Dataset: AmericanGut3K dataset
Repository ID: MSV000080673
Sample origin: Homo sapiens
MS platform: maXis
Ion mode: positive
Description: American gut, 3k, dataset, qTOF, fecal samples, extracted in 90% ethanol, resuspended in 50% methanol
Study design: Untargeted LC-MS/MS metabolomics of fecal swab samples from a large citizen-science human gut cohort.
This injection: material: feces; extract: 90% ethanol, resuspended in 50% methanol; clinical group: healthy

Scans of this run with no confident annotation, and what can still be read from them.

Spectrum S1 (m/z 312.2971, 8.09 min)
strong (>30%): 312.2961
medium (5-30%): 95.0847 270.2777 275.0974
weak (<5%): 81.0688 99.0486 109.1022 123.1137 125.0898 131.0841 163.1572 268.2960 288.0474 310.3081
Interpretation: Tentative composition C20H39O2+. What was isolated is the M+1 isotope of that ion.

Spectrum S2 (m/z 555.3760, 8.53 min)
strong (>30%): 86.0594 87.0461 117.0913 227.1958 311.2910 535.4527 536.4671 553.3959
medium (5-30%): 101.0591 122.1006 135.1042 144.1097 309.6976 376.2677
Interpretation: By mass alone: 117.0913 C6H13O2+, 86.0594 C4H8NO+. No formula scored well. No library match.

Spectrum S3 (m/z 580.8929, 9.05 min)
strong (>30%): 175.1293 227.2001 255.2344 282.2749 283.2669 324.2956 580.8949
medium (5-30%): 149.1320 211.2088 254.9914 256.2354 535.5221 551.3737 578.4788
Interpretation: By mass alone: 149.1320 C11H17+. No formula scored well. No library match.

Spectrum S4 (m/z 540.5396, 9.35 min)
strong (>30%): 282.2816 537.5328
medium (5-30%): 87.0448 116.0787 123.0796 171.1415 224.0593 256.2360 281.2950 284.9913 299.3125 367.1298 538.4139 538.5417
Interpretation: By mass alone: 87.0448 C4H7O2+. No formula scored well. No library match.

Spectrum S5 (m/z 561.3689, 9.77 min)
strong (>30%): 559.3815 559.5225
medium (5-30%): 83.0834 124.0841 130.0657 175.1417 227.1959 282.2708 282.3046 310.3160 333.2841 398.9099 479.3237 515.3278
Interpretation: Precursor loses C2H6O to 515.3278. By mass alone: 130.0657 C9H8N+. No formula scored well. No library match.
